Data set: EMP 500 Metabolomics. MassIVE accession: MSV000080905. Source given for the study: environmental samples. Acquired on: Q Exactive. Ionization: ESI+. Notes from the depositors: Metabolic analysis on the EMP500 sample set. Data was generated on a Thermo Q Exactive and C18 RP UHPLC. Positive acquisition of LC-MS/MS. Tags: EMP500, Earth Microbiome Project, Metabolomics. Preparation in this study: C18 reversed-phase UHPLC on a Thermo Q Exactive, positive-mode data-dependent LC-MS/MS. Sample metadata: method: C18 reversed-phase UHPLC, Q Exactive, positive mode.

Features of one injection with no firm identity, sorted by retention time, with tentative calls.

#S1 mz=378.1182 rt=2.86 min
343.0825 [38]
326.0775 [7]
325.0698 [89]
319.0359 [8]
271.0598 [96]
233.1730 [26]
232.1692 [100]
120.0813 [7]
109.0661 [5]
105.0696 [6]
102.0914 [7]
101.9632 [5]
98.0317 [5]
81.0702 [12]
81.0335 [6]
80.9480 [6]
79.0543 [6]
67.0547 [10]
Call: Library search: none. No formula scored well. Precursor loses H2O + NH3 to 343.0825. By mass alone: 120.0813 C8H10N+, 105.0696 C8H9+, 81.0702 C6H9+, 79.0543 C6H7+, 67.0547 C5H7+.

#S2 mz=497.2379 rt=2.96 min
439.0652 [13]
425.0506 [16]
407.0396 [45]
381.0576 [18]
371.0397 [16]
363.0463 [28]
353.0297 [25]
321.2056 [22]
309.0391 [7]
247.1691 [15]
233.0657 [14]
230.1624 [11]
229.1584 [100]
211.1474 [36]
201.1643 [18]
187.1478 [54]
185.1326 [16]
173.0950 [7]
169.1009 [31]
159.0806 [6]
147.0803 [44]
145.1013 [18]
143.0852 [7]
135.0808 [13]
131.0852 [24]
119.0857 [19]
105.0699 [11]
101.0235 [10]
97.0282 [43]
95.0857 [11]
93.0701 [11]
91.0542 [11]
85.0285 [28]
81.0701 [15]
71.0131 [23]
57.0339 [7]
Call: Best ion formula, uncertain: C25H37O10+.
Peak formulas, by exact mass: 57.0339 C3H5O+ | 71.0131 C3H3O2+ | 81.0701 C6H9+ | 85.0285 C4H5O2+ | 91.0542 C7H7+ | 93.0701 C7H9+ | 95.0857 C7H11+ | 97.0282 C5H5O2+ | 101.0235 C4H5O3+ | 105.0699 C8H9+ | 119.0857 C9H11+ | 131.0852 C10H11+ | 135.0808 C9H11O+ | 143.0852 C11H11+ | 145.1013 C11H13+ | 147.0803 C10H11O+ | 159.0806 C11H11O+ | 169.1009 C13H13+ | 173.0950 C12H13O+ | 185.1326 C14H17+ | 187.1478 C14H19+ | 201.1643 C15H21+ | 211.1474 C16H19+ | 229.1584 C16H21O+ | 233.0657 C9H13O7+ | 247.1691 C16H23O2+ | 321.2056 C19H29O4+

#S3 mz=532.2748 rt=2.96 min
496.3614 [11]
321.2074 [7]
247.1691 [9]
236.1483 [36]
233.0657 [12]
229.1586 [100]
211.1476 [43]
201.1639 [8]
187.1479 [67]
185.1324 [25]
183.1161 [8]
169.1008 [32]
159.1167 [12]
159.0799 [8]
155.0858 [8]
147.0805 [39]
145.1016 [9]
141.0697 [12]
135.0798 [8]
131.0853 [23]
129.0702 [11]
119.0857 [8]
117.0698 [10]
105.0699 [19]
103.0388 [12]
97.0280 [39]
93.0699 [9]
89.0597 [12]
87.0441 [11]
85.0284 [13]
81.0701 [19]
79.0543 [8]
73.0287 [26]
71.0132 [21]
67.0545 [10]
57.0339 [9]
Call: Best ion formula, uncertain: C25H42NO11+.
Peak formulas, by exact mass: 57.0339 C3H5O+ | 67.0545 C5H7+ | 71.0132 C3H3O2+ | 73.0287 C3H5O2+ | 79.0543 C6H7+ | 81.0701 C6H9+ | 85.0284 C4H5O2+ | 87.0441 C4H7O2+ | 89.0597 C4H9O2+ | 93.0699 C7H9+ | 97.0280 C5H5O2+ | 103.0388 C4H7O3+ | 105.0699 C8H9+ | 117.0698 C9H9+ | 119.0857 C9H11+ | 129.0702 C10H9+ | 131.0853 C10H11+ | 135.0798 C9H11O+ | 141.0697 C11H9+ | 145.1016 C11H13+ | 147.0805 C10H11O+ | 155.0858 C12H11+ | 159.0799 C11H11O+ | 159.1167 C12H15+ | 169.1008 C13H13+ | 183.1161 C14H15+ | 185.1324 C14H17+ | 187.1479 C14H19+ | 201.1639 C15H21+ | 211.1476 C16H19+ | 229.1586 C16H21O+ | 233.0657 C9H13O7+ | 236.1483 C10H22NO5+ | 247.1691 C16H23O2+ | 321.2074 C19H29O4+

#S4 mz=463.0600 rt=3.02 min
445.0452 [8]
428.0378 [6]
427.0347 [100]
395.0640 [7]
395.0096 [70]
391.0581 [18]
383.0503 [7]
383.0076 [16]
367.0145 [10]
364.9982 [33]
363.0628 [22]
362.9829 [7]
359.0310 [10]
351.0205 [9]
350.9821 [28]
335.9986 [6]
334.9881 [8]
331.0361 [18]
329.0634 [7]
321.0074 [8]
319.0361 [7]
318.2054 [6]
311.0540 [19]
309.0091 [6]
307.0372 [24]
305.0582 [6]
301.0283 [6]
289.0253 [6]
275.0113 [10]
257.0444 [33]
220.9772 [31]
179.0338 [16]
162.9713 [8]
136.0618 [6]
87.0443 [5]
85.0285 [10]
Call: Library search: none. No formula scored well. By mass alone: 87.0443 C4H7O2+, 85.0285 C4H5O2+.

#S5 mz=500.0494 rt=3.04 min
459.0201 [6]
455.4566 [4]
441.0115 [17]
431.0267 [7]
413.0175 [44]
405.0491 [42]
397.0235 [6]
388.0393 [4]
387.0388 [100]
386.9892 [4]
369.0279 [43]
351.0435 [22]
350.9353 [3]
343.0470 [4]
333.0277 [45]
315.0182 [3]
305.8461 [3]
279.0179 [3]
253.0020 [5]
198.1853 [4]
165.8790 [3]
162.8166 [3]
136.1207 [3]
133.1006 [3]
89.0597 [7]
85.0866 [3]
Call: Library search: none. Formula candidates: C13H19NNaO18+, score 0.18; C19H18NO13S+, score 0.13. By mass alone: 89.0597 C4H9O2+.

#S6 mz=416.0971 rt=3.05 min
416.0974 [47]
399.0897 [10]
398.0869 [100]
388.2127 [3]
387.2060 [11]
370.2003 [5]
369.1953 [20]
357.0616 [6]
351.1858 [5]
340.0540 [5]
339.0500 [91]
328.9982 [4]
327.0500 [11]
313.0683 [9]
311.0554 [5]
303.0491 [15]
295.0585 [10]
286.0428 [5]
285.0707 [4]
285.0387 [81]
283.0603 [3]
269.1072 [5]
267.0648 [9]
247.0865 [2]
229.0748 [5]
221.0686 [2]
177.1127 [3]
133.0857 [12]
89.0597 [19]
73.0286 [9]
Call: Ion C20H18NO9+, likely [M+H]+ of C20H17NO9; structure open.
Peak formulas, by exact mass: 73.0286 C3H5O2+ | 89.0597 C4H9O2+ | 267.0648 C16H11O4+ | 285.0387 C15H9O6+ | 295.0585 C17H11O5+ | 303.0491 C15H11O7+ | 311.0554 C17H11O6+ | 327.0500 C17H11O7+ loss of C3H7NO2 | 339.0500 C18H11O7+ loss of C2H7NO2 | 357.0616 C18H13O8+ loss of C2H5NO | 398.0869 C20H16NO8+ loss of H2O | 416.0974 C20H18NO9+ (precursor)
Chance of each structure for C20H17NO9 [M+H]+: CC(=O)NCc1c(O)c(C(=O)O)c(C)c2c1OC(=O)c1c(C)cc(O)c(C=O)c1O2 (in silico) 0.16 | something else 0.84

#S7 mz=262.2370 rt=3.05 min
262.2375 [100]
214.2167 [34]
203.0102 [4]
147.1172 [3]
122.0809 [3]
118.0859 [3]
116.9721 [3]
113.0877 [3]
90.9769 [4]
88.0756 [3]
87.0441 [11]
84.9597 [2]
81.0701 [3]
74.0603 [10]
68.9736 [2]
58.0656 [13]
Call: Best ion formula, uncertain: C14H32NO3+.
Peak formulas, by exact mass: 58.0656 C3H8N+ | 74.0603 C3H8NO+ | 81.0701 C6H9+ | 87.0441 C4H7O2+ | 88.0756 C4H10NO+ | 118.0859 C5H12NO2+ | 122.0809 C4H12NO3+ | 214.2167 C13H28NO+ loss of CH4O2 | 262.2375 C14H32NO3+ (precursor)
Chance of each structure for C14H32NO3 [M]+: CCCCCCCCCC[N+](CO)(CO)CCO (in silico) 0.08 | CCCCCCCCCC[N+](O)(CCO)CCO (in silico) 0.05 | something else 0.87

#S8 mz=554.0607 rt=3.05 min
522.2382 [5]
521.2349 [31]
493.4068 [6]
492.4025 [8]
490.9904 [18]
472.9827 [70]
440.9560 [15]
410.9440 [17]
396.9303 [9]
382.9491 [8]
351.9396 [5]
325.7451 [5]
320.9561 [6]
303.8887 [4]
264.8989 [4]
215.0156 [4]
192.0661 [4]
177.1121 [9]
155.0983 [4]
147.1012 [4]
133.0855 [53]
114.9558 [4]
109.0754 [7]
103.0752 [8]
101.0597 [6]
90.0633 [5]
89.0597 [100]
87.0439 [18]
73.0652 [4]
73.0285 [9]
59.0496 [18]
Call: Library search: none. No formula scored well. By mass alone: 109.0754 C6H9N2+, 89.0597 C4H9O2+, 87.0439 C4H7O2+, 73.0285 C3H5O2+, 59.0496 C3H7O+. Possible markers: 89.0597 (polyethylene glycol unit).

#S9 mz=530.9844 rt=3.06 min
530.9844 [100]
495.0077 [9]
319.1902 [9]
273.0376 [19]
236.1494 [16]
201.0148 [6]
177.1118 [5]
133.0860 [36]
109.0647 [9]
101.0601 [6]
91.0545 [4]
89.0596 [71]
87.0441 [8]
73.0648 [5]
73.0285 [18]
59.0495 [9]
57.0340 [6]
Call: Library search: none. No formula scored well. Precursor loses HCl to 495.0077. By mass alone: 101.0601 C5H9O2+, 91.0545 C7H7+, 89.0596 C4H9O2+, 87.0441 C4H7O2+, 73.0285 C3H5O2+, 59.0495 C3H7O+, 57.0340 C3H5O+. Possible markers: 89.0596 (polyethylene glycol unit).

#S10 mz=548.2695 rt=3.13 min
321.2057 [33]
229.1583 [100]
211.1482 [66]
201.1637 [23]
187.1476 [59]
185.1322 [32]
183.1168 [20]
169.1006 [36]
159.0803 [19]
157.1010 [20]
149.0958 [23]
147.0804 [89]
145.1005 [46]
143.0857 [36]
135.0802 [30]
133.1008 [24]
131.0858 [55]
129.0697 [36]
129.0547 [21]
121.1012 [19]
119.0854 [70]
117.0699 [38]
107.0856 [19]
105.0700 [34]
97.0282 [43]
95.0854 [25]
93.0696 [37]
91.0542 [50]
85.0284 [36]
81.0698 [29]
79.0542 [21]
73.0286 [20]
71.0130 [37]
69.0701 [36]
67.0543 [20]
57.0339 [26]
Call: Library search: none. Formula candidates: C25H42NO12+, score 0.42. By mass alone: 169.1006 C13H13+, 157.1010 C12H13+, 145.1005 C11H13+, 143.0857 C11H11+, 133.1008 C10H13+, 131.0858 C10H11+, 129.0697 C10H9+, 121.1012 C9H13+, 119.0854 C9H11+, 117.0699 C9H9+, 107.0856 C8H11+, 105.0700 C8H9+, 95.0854 C7H11+, 93.0696 C7H9+, 91.0542 C7H7+, 85.0284 C4H5O2+, 81.0698 C6H9+, 79.0542 C6H7+, 73.0286 C3H5O2+, 71.0130 C3H3O2+, 69.0701 C5H9+, 67.0543 C5H7+, 57.0339 C3H5O+. Possible markers: 91.0542 (benzyl or tropylium).

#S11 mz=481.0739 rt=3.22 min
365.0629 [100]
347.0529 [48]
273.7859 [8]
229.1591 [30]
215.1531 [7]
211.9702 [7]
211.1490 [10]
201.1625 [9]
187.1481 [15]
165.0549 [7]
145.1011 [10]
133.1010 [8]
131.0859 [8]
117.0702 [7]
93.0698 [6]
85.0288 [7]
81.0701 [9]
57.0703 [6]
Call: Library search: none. Formula candidates: C17H22O14P+, score 0.26. By mass alone: 145.1011 C11H13+, 133.1010 C10H13+, 131.0859 C10H11+, 117.0702 C9H9+, 93.0698 C7H9+, 85.0288 C4H5O2+, 81.0701 C6H9+, 57.0703 C4H9+.

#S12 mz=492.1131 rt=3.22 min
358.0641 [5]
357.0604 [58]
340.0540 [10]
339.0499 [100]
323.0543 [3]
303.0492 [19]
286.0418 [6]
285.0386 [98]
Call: [M+NH4]+ of C22H18O12; best candidate, uncertain: Succinprotocetraric acid, Cc1cc(O)c(C=O)c2c1C(=O)Oc1c(COC(=O)CCC(=O)O)c(O)c(C(=O)O)c(C)c1O2. Likely class: Depsides and depsidones.
Peak formulas, by exact mass: 285.0386 C15H9O6+ | 303.0492 C15H11O7+ | 339.0499 C18H11O7+ | 357.0604 C18H13O8+
Chance of each structure for C22H18O12 [M+NH4]+: Succinprotocetraric acid, Cc1cc(O)c(C=O)c2c1C(=O)Oc1c(COC(=O)CCC(=O)O)c(O)c(C(=O)O)c(C)c1O2 0.55 | Cc1cc(O)c(C=O)c2c1C(=O)Oc1c(COCOC=CC(=O)O)c(O)c(C(=O)O)c(C)c1O2 0.12 | something else 0.33

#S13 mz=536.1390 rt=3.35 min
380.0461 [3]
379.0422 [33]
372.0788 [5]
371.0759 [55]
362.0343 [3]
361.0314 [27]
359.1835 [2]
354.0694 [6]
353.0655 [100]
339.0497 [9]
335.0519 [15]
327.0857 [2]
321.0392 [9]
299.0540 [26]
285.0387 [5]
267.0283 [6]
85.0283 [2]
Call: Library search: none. No formula scored well.

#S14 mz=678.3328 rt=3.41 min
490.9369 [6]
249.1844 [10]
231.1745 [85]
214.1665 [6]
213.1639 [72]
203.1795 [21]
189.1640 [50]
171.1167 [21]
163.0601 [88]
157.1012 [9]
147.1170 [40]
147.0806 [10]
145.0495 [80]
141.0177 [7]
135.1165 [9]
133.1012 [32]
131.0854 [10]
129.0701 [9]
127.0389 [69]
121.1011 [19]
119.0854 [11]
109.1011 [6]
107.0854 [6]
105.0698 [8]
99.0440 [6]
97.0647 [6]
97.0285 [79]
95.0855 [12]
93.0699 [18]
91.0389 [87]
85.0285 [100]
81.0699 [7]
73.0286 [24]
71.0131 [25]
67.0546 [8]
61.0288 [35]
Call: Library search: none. Formula candidates: C31H52NO15+, score 0.17. By mass alone: 171.1167 C13H15+, 157.1012 C12H13+, 147.1170 C11H15+, 135.1165 C10H15+, 133.1012 C10H13+, 131.0854 C10H11+, 129.0701 C10H9+, 121.1011 C9H13+, 119.0854 C9H11+, 109.1011 C8H13+, 107.0854 C8H11+, 105.0698 C8H9+, 95.0855 C7H11+, 93.0699 C7H9+, 91.0389 C3H7O3+, 85.0285 C4H5O2+, 81.0699 C6H9+, 73.0286 C3H5O2+, 71.0131 C3H3O2+, 67.0546 C5H7+, 61.0288 C2H5O2+.

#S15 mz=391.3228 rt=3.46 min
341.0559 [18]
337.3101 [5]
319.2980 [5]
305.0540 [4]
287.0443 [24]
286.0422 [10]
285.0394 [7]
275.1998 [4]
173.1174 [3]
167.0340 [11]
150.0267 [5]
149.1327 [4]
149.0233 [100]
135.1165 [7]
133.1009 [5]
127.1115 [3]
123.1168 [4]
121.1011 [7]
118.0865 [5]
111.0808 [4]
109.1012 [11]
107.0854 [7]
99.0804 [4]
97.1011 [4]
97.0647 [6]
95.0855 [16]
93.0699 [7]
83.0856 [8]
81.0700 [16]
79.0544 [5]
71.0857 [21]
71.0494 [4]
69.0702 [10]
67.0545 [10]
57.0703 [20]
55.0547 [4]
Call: Composition C25H43O3+; not identified further.
